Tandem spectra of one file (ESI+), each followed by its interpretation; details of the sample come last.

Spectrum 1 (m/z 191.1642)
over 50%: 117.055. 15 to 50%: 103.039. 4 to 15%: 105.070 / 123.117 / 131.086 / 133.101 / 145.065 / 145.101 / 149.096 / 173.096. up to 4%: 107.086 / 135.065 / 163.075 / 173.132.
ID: Ion formula probably C10H23O3+. A better scan would help confirm this. Some main peaks are unassigned, so the spectrum may be mixed. Retention time: 416 s.

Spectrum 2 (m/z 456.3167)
over 50%: 114.091. 15 to 50%: 183.138 [C11H19O2+] / 242.175 [C13H24NO3+] / 259.202 / 355.259. 4 to 15%: 89.060 [C4H9O2+] / 129.091 [C7H13O2+] / 139.112 [C9H15O+] / 146.118 / 228.160 [C12H22NO3+] / 241.191 / 341.244 / 354.276 / 372.285.
ID: Ion formula C21H46NO9+; adduct and structure open. Likely class: Organooxygen compounds. A better scan would help confirm this. Retention time: 412 s.

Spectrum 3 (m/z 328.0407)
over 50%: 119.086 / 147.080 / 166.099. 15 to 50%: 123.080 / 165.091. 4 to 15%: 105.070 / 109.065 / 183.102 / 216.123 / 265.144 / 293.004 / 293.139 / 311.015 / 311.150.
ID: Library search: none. Ranked ion formulas (unconfirmed): C14H15ClNO4S+ 0.45. Mass differences fit H2O + NH3 to 293.004. Low-mass fragments fit 119.086 C9H11+, 109.065 C7H9O+, 105.070 C8H9+. Retention time: 415 s.

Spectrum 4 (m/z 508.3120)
over 50%: 89.060 [C4H9O2+ (*CCOCCO)] / 121.065 [C8H9O+ (*CCOc1ccccc1)] / 165.091 [C10H13O2+ (*CCOCCOc1ccccc1)]. 15 to 50%: 93.070 [C7H9+] / 133.086 [C6H13O3+ (*CCOCCOCCO)] / 209.117 [C12H17O3+ (*CCOCCOCCOc1ccccc1)]. 4 to 15%: 87.044 [C4H7O2+] / 91.054 [C7H7+] / 95.049 [C6H7O+ (*Oc1ccccc1)] / 147.080 [C10H11O+] / 149.096 [C10H13O+] / 177.112 [C8H17O4+ (*CCOCCOCCOCCO)] / 491.287. up to 4%: 455.209.
ID: [M+NH4]+ of C24H42O10, probably OCCOCCOCCOCCOCCOCCOCCOCCOCCOc1ccccc1. Retention time: 420 s.
Structure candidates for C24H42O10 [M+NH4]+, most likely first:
76% OCCOCCOCCOCCOCCOCCOCCOCCOCCOc1ccccc1
24% other

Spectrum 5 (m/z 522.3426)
over 50%: 522.345 [C29H48NO7+ (precursor)]. 15 to 50%: 110.096 [C7H12N+] / 434.325 [C26H44NO4+ (loss of C3H4O3)] / 504.335. 4 to 15%: 93.070 [C7H9+] / 95.049 [C6H7O+] / 97.065 [C6H9O+] / 107.086 [C8H11+] / 109.065 [C7H9O+] / 123.081 / 151.076 [C9H11O2+] / 416.316 [C26H42NO3+ (loss of C3H6O4)] / 469.227 / 487.233.
ID: Likely formula C29H47NO7 ([M+H]+, ion C29H48NO7+). Retention time: 420 s.

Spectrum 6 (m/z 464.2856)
over 50%: 89.060 [C4H9O2+] / 121.065 [C8H9O+]. 15 to 50%: 93.070 [C7H9+] / 133.086 [C6H13O3+] / 165.091 [C10H13O2+] / 209.117 [C12H17O3+]. 4 to 15%: 87.044 [C4H7O2+] / 91.054 [C7H7+] / 95.049 [C6H7O+] / 123.080 / 147.080 [C10H11O+] / 177.112 [C8H17O4+] / 429.189 / 447.258 [C22H39O9+ (loss of NH3)].
ID: Tentatively OCCOCCOCCOCCOCCOCCOCCOCCOc1ccccc1 (C22H38O9, [M+NH4]+). Retention time: 414 s.
Structure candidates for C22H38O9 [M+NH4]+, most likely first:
67% OCCOCCOCCOCCOCCOCCOCCOCCOc1ccccc1
33% other

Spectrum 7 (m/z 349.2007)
over 50%: 257.128 / 285.123 / 349.199 [C20H29O5+ (precursor)]. 15 to 50%: 243.138 [C16H19O2+ (loss of C4H10O3)] / 257.154 [C17H21O2+ (loss of C3H8O3)] / 285.150 / 285.185 [C19H25O2+ (loss of CH2O2 + H2O)] / 303.159 [C18H23O4+ (loss of C2H6O)] / 313.143 / 313.180 [C20H25O3+ (loss of 2 H2O)] / 317.149 / 331.154 / 331.191 [C20H27O4+ (loss of H2O)]. 4 to 15%: 157.101 [C12H13+ (loss of C8H16O5)].
ID: Likely formula C20H28O5 ([M+H]+, ion C20H29O5+). Retention time: 422 s.

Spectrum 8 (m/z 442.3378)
over 50%: 117.091 [C6H13O2+]. 15 to 50%: 175.133 [C9H19O3+]. 4 to 15%: 99.080 [C6H11O+] / 115.075 [C6H11O2+] / 233.175 [C12H25O4+] / 251.185 [C12H27O5+ (loss of C9H21NO3)] / 425.311 [C21H45O8+ (loss of NH3)]. up to 4%: 95.049 / 101.096 / 343.191 / 361.204 / 389.199 / 407.170 / 407.217.
ID: [M+NH4]+ of C21H44O8, probably PPG (7), CC(O)COC(C)COC(C)COC(C)COC(C)COC(C)COC(C)CO. Retention time: 421 s.
Structure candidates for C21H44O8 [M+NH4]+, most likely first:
73% PPG (7), CC(O)COC(C)COC(C)COC(C)COC(C)COC(C)COC(C)CO
4% CC(O)COCC(C)OCC(C)OCC(C)OCC(C)OCC(C)OCC(C)O
23% other

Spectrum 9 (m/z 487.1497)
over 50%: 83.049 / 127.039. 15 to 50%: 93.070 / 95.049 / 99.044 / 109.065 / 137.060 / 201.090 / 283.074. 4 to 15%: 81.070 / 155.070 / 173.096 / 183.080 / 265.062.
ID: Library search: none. No formula scored well. Low-mass fragments fit 155.070 C8H11O3+, 137.060 C8H9O2+, 127.039 C6H7O3+, 109.065 C7H9O+, 99.044 C5H7O2+, 95.049 C6H7O+, 93.070 C7H9+, 83.049 C5H7O+, 81.070 C6H9+. Retention time: 416 s.

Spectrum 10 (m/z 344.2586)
over 50%: 344.259 [C22H34NO2+ (precursor)]. 15 to 50%: 170.118 [C9H16NO2+ (loss of C13H18)]. 4 to 15%: 100.112 [C6H14N+] / 124.112 [C8H14N+] / 152.107 [C9H14NO+ (loss of C13H20O)] / 252.196 [C15H26NO2+ (loss of C7H8)] / 326.233. up to 4%: 83.086 [C6H11+] / 107.086 [C8H11+] / 125.096 / 153.091 [C9H13O2+ (loss of C13H21N)] / 270.207 / 291.159 / 309.169.
ID: Likely formula C22H33NO2 ([M+H]+, ion C22H34NO2+). Retention time: 417 s.

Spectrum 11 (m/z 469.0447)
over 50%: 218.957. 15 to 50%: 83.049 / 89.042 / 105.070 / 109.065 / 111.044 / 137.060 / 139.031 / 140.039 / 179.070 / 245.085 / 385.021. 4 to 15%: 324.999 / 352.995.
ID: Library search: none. No formula scored well. Low-mass fragments fit 137.060 C8H9O2+, 111.044 C6H7O2+, 109.065 C7H9O+, 105.070 C8H9+, 83.049 C5H7O+. Retention time: 423 s.

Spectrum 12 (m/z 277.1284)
over 50%: 157.050 [C7H9O4+ (loss of C5H12O3)]. 15 to 50%: 231.139 / 259.133. 4 to 15%: 105.018 [C3H5O4+ (loss of C9H16O3)] / 119.086 [C9H11+ (loss of C3H10O7)] / 129.018 [C5H5O4+ (loss of C7H16O3)] / 133.050 [C5H9O4+ (loss of C7H12O3)] / 145.101 [C11H13+ (loss of CH8O7)] / 157.101 / 171.117 / 185.132 / 199.112 / 213.128 / 217.122.
ID: Tentatively Triethyl citrate, CCOC(=O)CC(O)(CC(=O)OCC)C(=O)OCC (C12H20O7, [M+H]+). Retention time: 413 s.
Structure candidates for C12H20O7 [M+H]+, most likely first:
61% Triethyl citrate, CCOC(=O)CC(O)(CC(=O)OCC)C(=O)OCC
39% other

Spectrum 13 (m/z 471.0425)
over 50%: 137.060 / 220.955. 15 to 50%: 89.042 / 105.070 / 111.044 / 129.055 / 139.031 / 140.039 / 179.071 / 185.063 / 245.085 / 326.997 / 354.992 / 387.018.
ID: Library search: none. No formula scored well. Low-mass fragments fit 137.060 C8H9O2+, 129.055 C6H9O3+, 111.044 C6H7O2+, 105.070 C8H9+. Retention time: 422 s.

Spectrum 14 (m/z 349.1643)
over 50%: 349.163 [C19H25O6+ (precursor)]. 15 to 50%: 81.070 [C6H9+] / 93.070 [C7H9+] / 177.091 [C11H13O2+ (loss of C8H12O4)] / 243.138 [C16H19O2+ (loss of C3H6O4)] / 257.153 [C17H21O2+ (loss of C2H4O4)] / 285.148 [C18H21O3+ (loss of CH2O2 + H2O)] / 303.159 [C18H23O4+ (loss of CH2O2)] / 313.143 [C19H21O4+ (loss of 2 H2O)] / 313.180 / 331.154 [C19H23O5+ (loss of H2O)] / 331.190. 4 to 15%: 135.080 [C9H11O+] / 157.101 [C12H13+ (loss of C7H12O6)].
ID: Likely formula C19H24O6 ([M+H]+, ion C19H25O6+). Retention time: 411 s.

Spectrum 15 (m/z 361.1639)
over 50%: 361.162. 15 to 50%: 343.154. 4 to 15%: 109.065 / 119.086 / 121.101 / 201.091 / 255.138 / 269.154 / 297.148 / 297.185 / 301.143 / 315.159 / 325.143 / 343.191.
ID: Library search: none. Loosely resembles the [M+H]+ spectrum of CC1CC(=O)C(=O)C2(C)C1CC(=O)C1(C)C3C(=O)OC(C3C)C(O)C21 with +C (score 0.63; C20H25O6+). Ranked ion formulas (unconfirmed): C20H25O6+ 0.87. If right, neutral C20H24O6, [M+H]+. Assuming C20H25O6+: assigned ions: 343.154 C20H23O5+, 325.143 C20H21O4+, 315.159 C19H23O4+, 301.143 C18H21O4+, 297.148 C19H21O3+, 269.154 C18H21O2+, 255.138 C17H19O2+, 201.091 C13H13O2+, 121.101 C9H13+, 119.086 C9H11+, 109.065 C7H9O+. Mass differences fit H2O to 343.154, 2 H2O to 325.143, CH2O2 to 315.159, CH2O2 + H2O to 297.148. Retention time: 413 s.

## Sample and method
Source given for the study: environmental samples
MS platform: Q Exactive
Study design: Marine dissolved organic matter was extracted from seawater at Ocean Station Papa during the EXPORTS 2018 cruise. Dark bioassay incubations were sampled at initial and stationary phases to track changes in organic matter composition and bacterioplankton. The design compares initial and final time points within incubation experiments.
Sample: setting: dark incubation experiment; extract: PPL solid-phase extraction, methanol eluate; time: initial; material: seawater dissolved organic matter extract
Study: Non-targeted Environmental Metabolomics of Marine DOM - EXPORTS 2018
